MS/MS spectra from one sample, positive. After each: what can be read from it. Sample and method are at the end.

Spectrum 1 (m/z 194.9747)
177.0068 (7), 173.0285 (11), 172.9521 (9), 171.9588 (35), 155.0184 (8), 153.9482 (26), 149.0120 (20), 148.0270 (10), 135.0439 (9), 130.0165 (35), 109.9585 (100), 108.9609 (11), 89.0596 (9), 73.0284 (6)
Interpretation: Reads as inorganic or metal-containing ion. A better scan would help confirm this. Retention 15 s.

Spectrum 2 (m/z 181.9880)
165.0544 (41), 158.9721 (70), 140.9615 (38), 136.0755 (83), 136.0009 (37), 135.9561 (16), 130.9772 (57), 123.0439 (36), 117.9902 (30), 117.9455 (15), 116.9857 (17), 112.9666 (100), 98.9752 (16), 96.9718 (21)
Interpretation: Reads as inorganic or metal-containing ion. A better scan would help confirm this. Retention 15 s.

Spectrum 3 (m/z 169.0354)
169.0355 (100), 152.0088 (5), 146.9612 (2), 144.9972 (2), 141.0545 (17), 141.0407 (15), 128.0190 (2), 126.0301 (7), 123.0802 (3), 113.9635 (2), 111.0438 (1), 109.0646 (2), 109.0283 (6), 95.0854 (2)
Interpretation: Composition C5H5N4O3+; not identified further. Retention 23 s.

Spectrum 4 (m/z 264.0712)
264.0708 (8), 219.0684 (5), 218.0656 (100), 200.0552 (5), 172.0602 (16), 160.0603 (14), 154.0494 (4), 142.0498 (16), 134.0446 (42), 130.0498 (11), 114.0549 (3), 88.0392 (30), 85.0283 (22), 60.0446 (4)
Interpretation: Tentatively 2-[bis(carboxymethyl)amino]pentanedioic acid, O=C(O)CCC(C(=O)O)N(CC(=O)O)CC(=O)O (C9H13NO8, [M+H]+). Class: Carboxylic acids and derivatives. Retention 22 s.
Peak formulas, by exact mass: 264.0708 precursor; 218.0656 C8H12NO6+ loss of CH2O2; 200.0552 C8H10NO5+ loss of CH2O2 + H2O; 172.0602 C7H10NO4+ loss of C2H4O4; 160.0603 C6H10NO4+ loss of C3H4O4; 142.0498 C6H8NO3+ loss of C3H6O5; 134.0446 C4H8NO4+ loss of C5H6O4; 130.0498 C5H8NO3+ loss of C4H6O5; 88.0392 C3H6NO2+ loss of C6H8O6; 85.0283 C4H5O2+ loss of C5H9NO6; 60.0446 C2H6NO+
Structure candidates for C9H13NO8 [M+H]+, most likely first: 2-[bis(carboxymethyl)amino]pentanedioic acid, O=C(O)CCC(C(=O)O)N(CC(=O)O)CC(=O)O: 0.53; 2-[bis(formyloxymethyl)amino]pentanedioic acid, O=COCN(COC=O)C(CCC(=O)O)C(=O)O: 0.05; none of these: 0.42

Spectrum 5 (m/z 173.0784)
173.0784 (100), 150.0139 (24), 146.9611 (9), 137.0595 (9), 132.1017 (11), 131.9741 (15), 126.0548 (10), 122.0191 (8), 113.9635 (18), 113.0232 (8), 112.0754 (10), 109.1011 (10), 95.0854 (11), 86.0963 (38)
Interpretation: By mass alone: 126.0548 C6H8NO2+, 113.0232 C5H5O3+. Formula: undetermined. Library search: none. Retention 25 s.

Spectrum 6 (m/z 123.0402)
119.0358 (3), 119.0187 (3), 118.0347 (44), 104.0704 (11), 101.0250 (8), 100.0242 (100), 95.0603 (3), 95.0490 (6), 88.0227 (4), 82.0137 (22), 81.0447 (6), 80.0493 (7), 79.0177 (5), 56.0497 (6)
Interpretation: Probably not a sample metabolite as such: magnesium adduct ion, MgC4H7N2O+. Retention 16 s.

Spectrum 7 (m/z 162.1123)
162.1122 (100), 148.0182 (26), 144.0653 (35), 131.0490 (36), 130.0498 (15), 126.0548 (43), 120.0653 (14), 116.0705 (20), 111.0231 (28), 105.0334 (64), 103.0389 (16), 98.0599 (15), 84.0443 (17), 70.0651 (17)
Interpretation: Tentative composition C7H16NO3+. Retention 23 s.

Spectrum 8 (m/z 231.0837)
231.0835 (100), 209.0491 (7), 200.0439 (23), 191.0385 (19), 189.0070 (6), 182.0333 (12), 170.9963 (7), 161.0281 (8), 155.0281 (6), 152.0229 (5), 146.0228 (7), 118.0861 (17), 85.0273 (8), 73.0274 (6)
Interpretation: Likely formula C8H16O6 ([M+Na]+, ion C8H16NaO6+). Retention 20 s.

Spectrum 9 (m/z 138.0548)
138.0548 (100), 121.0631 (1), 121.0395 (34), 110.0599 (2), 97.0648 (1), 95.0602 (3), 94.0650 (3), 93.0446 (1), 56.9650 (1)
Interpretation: Tentative composition C7H8NO2+. Retention 20 s.

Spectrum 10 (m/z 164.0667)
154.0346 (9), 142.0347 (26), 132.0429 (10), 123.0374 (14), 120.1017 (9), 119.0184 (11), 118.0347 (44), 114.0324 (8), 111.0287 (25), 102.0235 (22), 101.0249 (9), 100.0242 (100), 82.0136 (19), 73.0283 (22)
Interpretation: By mass alone: 73.0283 C3H5O2+. Formula: undetermined. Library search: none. Retention 17 s.

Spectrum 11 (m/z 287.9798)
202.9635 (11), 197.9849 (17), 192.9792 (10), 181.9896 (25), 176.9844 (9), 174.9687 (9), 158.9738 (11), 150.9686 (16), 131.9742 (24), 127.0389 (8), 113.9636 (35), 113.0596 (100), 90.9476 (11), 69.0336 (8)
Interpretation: Probably not a sample metabolite as such: iron adduct ion, FeC8H10NO7+. Retention 25 s.

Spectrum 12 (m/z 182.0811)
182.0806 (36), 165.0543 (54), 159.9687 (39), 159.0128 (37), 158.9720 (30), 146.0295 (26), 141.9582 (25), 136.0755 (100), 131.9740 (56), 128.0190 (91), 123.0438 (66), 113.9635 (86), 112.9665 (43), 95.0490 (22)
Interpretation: [M+H]+ of C9H11NO3, probably Tyrosine, NC(Cc1ccc(O)cc1)C(=O)O. Much of the strong signal is not assigned to this ion. Retention 20 s.

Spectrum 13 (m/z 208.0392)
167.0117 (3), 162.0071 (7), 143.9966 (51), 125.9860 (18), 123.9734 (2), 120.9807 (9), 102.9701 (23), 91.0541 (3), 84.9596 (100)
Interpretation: Probably not a sample metabolite as such: calcium adduct ion, CaC7H10N3O2+. Retention 18 s.

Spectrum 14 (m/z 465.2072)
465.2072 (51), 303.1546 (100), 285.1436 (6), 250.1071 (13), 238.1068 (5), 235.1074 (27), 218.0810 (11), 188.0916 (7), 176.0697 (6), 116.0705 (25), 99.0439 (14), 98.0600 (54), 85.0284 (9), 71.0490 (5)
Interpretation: [M+H]+ of C19H32N2O11; a weak lead is COC1=C(NC(CCC(N)=O)COC2OC(CO)C(O)C(O)C2O)CC(O)(CO)CC1=O or something close to it. Retention 23 s.
Peak formulas, by exact mass: 465.2072 precursor; 303.1546 C13H23N2O6+ loss of C6H10O5; 285.1436 C13H21N2O5+ loss of C6H12O6; 250.1071 C13H16NO4+; 238.1068 C12H16NO4+; 235.1074 C12H15N2O3+; 218.0810 C12H12NO3+; 188.0916 C8H14NO4+; 176.0697 C10H10NO2+; 116.0705 C5H10NO2+; 99.0439 C5H7O2+; 98.0600 C5H8NO+; 85.0284 C4H5O2+; 71.0490 C4H7O+
Structure candidates for C19H32N2O11 [M+H]+, most likely first: COC1=C(NC(CCC(N)=O)COC2OC(CO)C(O)C(O)C2O)CC(O)(CO)CC1=O: 0.26; COC1=C(NC(CCC(N)=O)COC2C(CO)OC(O)C(O)C2O)CC(O)(CO)CC1=O: 0.13; none of these: 0.61

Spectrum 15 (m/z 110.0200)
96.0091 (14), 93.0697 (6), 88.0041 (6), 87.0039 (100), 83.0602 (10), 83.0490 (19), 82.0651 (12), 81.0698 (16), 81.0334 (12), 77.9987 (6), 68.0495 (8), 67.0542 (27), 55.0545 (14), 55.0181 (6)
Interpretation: Probably not a sample metabolite as such: magnesium adduct ion, MgC2H4N3O+. A better scan would help confirm this. Retention 25 s.

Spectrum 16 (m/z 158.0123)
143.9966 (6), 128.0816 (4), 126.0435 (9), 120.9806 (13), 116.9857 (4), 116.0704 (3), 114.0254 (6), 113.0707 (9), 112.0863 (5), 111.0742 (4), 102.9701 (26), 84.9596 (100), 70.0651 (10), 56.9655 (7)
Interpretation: Probably not a sample metabolite as such: calcium adduct ion, CaC4H8NO3+. Retention 19 s.

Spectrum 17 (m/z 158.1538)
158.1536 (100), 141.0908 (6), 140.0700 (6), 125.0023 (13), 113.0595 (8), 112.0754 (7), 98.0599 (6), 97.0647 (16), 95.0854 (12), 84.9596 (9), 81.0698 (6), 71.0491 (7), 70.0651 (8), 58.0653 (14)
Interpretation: Likely formula C9H19NO ([M+H]+, ion C9H20NO+). Retention 24 s.

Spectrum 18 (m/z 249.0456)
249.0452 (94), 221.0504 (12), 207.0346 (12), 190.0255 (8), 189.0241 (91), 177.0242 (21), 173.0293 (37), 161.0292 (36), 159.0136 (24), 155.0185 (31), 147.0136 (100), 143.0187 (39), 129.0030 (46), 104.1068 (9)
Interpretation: Mass differences fit CO to 221.0504, C2H2O to 207.0346, C2H4O2 to 189.0241. Formula: undetermined. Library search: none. Retention 17 s.

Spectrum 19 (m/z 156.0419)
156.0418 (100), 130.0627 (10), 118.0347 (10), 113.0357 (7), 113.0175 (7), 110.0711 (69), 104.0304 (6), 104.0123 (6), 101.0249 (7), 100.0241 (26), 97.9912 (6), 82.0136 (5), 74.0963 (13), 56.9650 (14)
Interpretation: Formula: undetermined. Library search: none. Retention 17 s.

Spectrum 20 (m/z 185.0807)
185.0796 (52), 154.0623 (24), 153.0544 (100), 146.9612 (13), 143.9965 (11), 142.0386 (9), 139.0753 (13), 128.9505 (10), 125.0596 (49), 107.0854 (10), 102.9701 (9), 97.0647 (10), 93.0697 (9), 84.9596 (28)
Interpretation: Likely formula C9H12O4 ([M+H]+, ion C9H13O4+). Retention 26 s.
Peak formulas, by exact mass: 185.0796 precursor; 154.0623 C8H10O3+•; 153.0544 C8H9O3+ loss of CH4O; 139.0753 C8H11O2+ loss of CH2O2; 125.0596 C7H9O2+ loss of C2H4O2; 107.0854 C8H11+ loss of CH2O4; 97.0647 C6H9O+ loss of C3H4O3; 93.0697 C7H9+ loss of C2H4O4

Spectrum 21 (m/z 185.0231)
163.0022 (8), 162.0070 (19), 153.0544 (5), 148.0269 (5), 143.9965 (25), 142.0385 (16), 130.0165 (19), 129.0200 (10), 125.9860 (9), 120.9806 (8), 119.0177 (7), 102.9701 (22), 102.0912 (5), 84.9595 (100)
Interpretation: Probably not a sample metabolite as such: calcium adduct ion, CaC5H9N2O3+. Retention 18 s.

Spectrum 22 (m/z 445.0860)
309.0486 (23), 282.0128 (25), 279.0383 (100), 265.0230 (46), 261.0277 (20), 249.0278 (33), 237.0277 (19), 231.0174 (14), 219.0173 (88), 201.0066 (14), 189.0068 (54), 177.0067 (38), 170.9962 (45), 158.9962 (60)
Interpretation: Mass differences fit C6H12O6 to 265.0230. Formula: undetermined. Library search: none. Retention 19 s.

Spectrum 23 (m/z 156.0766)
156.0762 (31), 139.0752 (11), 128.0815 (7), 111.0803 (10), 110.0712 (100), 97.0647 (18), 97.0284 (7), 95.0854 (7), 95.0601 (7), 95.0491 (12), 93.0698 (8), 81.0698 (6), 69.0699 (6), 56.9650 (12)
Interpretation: [M+H]+ of C6H9N3O2, probably histidine, NC(Cc1c[nH]cn1)C(=O)O. Class: Carboxylic acids and derivatives. Retention 21 s.
Peak formulas, by exact mass: 156.0762 precursor; 128.0815 C5H10N3O+ loss of CO; 110.0712 C5H8N3+ histidine immonium; 97.0284 C5H5O2+ loss of CH5N3; 95.0601 C5H7N2+ loss of CH3NO2; 69.0699 C5H9+ loss of CHN3O2
Structure candidates for C6H9N3O2 [M+H]+, most likely first: histidine, NC(Cc1c[nH]cn1)C(=O)O: 0.75; 2-(2-amino-1H-imidazol-5-yl)propanoic acid, CC(C(=O)O)c1cnc(N)[nH]1: 0.04; none of these: 0.21

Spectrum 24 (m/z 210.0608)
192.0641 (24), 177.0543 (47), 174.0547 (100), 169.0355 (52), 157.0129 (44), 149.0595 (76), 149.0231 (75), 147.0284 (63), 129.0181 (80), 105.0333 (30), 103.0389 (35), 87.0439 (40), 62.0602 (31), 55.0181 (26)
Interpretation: Composition C6H12NO7+; not identified further. Retention 25 s.

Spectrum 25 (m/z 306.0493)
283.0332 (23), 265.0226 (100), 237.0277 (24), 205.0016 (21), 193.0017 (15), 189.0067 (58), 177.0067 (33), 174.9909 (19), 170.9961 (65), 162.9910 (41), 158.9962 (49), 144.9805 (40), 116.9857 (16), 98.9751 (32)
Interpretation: Reads as metal adduct ion. Retention 16 s.

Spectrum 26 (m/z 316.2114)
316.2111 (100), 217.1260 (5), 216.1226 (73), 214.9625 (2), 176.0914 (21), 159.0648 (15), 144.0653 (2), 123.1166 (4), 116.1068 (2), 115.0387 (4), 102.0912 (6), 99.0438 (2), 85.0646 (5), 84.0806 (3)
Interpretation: Tentatively COC(=O)CCC(=O)OCCN1C(C)(C)CC(O)CC1(C)C (C16H29NO5, [M+H]+). Retention 18 s.
Peak formulas, by exact mass: 316.2111 precursor; 216.1226 C10H18NO4+ loss of C6H12O; 176.0914 C7H14NO4+ loss of C9H16O; 159.0648 C7H11O4+ loss of C9H19NO; 123.1166 C9H15+ loss of C7H15NO5; 115.0387 C5H7O3+; 102.0912 C5H12NO+; 85.0646 C5H9O+; 84.0806 C5H10N+
Structure candidates for C16H29NO5 [M+H]+, most likely first: COC(=O)CCC(=O)OCCN1C(C)(C)CC(O)CC1(C)C: 0.66; C=C(CC(=O)OC)OOCCN1C(C)(C)CC(O)CC1(C)C: 0.06; COC(=O)CCC(=O)OCCN1C(C)(C)CCC(O)C1(C)C: 0.03; none of these: 0.25

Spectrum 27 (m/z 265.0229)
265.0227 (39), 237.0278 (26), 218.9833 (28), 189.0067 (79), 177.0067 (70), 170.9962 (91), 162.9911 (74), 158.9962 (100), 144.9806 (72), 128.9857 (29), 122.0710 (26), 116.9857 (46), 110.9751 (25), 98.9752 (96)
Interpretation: Probably not a sample metabolite as such: calcium adduct ion, CaC7H13O8+. Retention 17 s.

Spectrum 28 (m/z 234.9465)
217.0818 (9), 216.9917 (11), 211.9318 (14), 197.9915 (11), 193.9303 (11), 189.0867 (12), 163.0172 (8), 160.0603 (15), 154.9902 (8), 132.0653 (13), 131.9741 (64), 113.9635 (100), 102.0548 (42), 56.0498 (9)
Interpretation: Probably not a sample metabolite as such: iron adduct ion, FeC4H7N2O4S+. Retention 24 s.

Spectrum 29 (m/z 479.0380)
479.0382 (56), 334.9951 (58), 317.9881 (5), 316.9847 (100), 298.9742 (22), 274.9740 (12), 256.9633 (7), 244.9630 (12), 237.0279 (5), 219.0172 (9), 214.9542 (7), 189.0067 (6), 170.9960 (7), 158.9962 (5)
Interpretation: Mass differences fit C6H10O5 to 316.9847, C6H12O6 to 298.9742. Formula: undetermined. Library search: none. Retention 20 s.

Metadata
Source given for the study: built environment
Mass spectrometer: Q Exactive
Study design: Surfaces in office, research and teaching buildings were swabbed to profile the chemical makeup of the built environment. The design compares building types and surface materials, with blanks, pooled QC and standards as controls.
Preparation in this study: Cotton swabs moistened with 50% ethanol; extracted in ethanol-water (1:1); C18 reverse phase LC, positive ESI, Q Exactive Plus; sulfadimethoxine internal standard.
Run details: method: C18 positive ESI Q Exactive Plus; setting: research building; material: linoleum surface swab; extract: 50% ethanol; surface location: floor_by_exit
Dataset: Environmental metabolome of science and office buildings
